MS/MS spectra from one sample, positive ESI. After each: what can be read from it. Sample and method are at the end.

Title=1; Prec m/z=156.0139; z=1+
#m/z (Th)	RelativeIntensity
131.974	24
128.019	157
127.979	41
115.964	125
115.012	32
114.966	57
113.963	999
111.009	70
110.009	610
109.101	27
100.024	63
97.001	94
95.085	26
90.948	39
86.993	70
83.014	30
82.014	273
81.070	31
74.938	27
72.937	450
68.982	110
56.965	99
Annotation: Mass differences fit CO to 128.019, CH2O2 to 110.009, C2H2O3 to 82.014. Eluted at 0.9 min.

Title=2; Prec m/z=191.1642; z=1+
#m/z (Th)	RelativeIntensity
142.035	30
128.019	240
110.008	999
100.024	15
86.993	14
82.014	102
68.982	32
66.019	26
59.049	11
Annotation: Composition C10H23O3+; not identified further. This scan alone may not settle the call. Some main peaks are unassigned, so the spectrum may be mixed. Eluted at 0.9 min.

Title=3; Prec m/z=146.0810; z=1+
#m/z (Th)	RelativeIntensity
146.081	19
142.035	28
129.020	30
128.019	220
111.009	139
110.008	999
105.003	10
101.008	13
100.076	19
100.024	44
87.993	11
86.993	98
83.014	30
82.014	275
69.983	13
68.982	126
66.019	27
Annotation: Best ion formula, uncertain: C6H12NO3+. Some main peaks are unassigned, so the spectrum may be mixed. Eluted at 0.9 min.

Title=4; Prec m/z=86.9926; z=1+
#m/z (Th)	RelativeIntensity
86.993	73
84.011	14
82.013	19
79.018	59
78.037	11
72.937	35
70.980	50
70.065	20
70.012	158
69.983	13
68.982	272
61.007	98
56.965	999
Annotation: Mass differences fit H2O to 68.982. Eluted at 1.0 min.

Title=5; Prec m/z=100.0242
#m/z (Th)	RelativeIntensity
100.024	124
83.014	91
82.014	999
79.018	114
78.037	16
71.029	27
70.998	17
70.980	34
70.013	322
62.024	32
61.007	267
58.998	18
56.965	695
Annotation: Mass differences fit H2O to 82.014, CH2O to 70.013. Eluted at 1.0 min.

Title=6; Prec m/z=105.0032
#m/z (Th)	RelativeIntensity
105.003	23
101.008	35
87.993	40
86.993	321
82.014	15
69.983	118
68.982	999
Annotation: Mass differences fit H2O to 86.993, 2 H2O to 68.982. Eluted at 1.0 min.

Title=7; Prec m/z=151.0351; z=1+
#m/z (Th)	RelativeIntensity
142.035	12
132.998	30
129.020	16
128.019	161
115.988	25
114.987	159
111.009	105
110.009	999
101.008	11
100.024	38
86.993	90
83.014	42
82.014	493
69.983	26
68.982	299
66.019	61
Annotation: Formula candidates: C3H7N2O5+, score 0.20. Eluted at 1.0 min.

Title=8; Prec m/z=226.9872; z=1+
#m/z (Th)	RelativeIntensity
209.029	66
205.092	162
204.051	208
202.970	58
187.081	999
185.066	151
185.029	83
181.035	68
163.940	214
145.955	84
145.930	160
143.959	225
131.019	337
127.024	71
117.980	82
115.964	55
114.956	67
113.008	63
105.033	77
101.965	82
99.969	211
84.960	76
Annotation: Reads as inorganic or metal-containing ion. Confidence 0.80. Eluted at 1.1 min.

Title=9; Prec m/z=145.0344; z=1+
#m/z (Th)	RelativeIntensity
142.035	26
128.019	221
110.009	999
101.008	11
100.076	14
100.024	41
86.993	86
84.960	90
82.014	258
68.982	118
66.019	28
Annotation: Probably not a sample metabolite as such: magnesium adduct ion, MgC4H9O4+. Confidence 0.59. Eluted at 1.1 min.

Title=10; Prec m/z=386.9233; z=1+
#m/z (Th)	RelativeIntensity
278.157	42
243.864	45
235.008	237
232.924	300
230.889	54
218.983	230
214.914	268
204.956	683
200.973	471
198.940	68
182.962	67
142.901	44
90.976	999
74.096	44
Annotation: Reads as inorganic or metal-containing ion. Confidence 0.80. Eluted at 1.1 min.

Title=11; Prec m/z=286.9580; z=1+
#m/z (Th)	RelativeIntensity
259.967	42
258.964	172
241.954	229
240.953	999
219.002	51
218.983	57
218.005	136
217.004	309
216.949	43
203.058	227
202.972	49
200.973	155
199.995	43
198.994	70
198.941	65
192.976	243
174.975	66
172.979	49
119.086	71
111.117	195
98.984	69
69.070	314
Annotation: Mass differences fit CO to 258.964, CH2O2 to 240.953. By mass alone: 69.070 C5H9+. Eluted at 1.1 min.

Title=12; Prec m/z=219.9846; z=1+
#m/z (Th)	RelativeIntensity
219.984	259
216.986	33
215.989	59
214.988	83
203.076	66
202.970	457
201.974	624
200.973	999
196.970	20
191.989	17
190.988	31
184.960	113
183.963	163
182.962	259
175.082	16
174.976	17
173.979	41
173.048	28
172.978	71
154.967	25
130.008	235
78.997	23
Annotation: Reads as inorganic or metal-containing ion. Confidence 0.80. Eluted at 1.1 min.

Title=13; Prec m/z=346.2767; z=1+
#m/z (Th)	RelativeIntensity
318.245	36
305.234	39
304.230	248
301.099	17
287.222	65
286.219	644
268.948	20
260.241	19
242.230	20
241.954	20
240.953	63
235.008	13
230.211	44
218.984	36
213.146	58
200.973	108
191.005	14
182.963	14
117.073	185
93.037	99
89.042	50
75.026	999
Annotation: Formula candidates: C19H40NO2S+, score 0.26. Mass differences fit C3H6 to 304.230. Eluted at 1.1 min.

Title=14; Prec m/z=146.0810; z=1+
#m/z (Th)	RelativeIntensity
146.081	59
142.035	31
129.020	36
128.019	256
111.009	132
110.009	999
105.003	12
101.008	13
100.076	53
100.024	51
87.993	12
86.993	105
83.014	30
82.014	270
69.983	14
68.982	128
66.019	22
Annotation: Best ion formula, uncertain: C6H12NO3+. Some main peaks are unassigned, so the spectrum may be mixed. Eluted at 1.2 min.

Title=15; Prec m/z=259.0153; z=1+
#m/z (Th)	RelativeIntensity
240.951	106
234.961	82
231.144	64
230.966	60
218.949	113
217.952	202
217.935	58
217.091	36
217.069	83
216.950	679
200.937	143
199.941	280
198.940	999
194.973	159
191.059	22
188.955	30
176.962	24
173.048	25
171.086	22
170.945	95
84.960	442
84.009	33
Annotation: Reads as inorganic or metal-containing ion. Confidence 0.80. Eluted at 1.2 min.

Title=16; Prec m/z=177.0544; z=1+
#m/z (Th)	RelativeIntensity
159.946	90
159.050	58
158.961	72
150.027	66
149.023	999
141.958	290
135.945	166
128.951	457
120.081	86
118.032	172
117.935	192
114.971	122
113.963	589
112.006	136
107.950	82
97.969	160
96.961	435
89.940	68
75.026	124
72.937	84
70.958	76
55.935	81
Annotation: Tentatively Monoethyl phthalate, CCOC(=O)c1ccccc1C(=O)O (C10H10O4, [M+H-H2O]+). Some main peaks are unassigned, so the spectrum may be mixed. Eluted at 1.2 min.

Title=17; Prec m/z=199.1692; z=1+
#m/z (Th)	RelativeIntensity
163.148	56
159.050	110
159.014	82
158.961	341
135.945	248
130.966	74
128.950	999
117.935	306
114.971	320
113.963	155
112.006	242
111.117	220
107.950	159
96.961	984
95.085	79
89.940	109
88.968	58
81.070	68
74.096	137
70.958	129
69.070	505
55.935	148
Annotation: Best ion formula, uncertain: C12H23O2+. Some main peaks are unassigned, so the spectrum may be mixed. Eluted at 1.2 min.

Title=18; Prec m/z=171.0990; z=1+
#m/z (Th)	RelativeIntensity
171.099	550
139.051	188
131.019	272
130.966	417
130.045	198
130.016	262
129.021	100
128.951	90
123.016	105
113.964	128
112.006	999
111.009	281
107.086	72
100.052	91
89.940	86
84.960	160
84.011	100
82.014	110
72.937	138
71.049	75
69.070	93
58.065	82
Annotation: Best ion formula, uncertain: C7H16NaO3+. Another ion of the same compound would help confirm this. Some main peaks are unassigned, so the spectrum may be mixed. Eluted at 1.2 min.

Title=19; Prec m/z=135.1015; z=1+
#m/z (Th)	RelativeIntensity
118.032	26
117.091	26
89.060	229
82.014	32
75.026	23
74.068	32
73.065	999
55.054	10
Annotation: Likely 2-(2-Ethoxyethoxy)ethanol, CCOCCOCCO (C6H14O3, [M+H]+). Confidence 0.80. Eluted at 1.2 min.
Chance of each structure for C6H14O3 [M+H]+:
2-(2-Ethoxyethoxy)ethanol, CCOCCOCCO: 0.80
something else: 0.20
Annotated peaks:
73.065 C4H9O+ (*CCOCC)
89.060 C4H9O2+ (loss of C2H6O)

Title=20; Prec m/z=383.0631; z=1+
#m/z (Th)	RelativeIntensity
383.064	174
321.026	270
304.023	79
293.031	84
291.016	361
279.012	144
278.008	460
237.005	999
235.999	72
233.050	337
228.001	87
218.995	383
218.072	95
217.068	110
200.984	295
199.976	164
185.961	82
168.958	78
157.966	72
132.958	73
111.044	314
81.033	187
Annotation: Probably not a sample metabolite as such: iron adduct ion, FeC12H23O10+. Confidence 0.76. Eluted at 1.3 min.

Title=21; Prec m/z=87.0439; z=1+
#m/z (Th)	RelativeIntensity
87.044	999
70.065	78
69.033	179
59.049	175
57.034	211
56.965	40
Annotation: Mass differences fit H2O to 69.033, CO to 59.049, CH2O to 57.034. By mass alone: 59.049 C3H7O+, 57.034 C3H5O+. Eluted at 1.3 min.

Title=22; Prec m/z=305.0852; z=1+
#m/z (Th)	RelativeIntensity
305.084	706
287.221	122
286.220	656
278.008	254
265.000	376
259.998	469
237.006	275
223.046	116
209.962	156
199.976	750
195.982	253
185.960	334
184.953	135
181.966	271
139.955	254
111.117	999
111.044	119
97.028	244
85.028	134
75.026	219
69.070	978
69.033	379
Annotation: By mass alone: 85.028 C4H5O2+, 69.070 C5H9+. Eluted at 1.3 min.

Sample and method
Organisms in the study include: Aspergillaceae sp., Meruliaceae sp.
Mass spectrometer: Q Exactive Plus
Extract: 50/50 methanol/water
Material: unwetted wood shavings
Dataset: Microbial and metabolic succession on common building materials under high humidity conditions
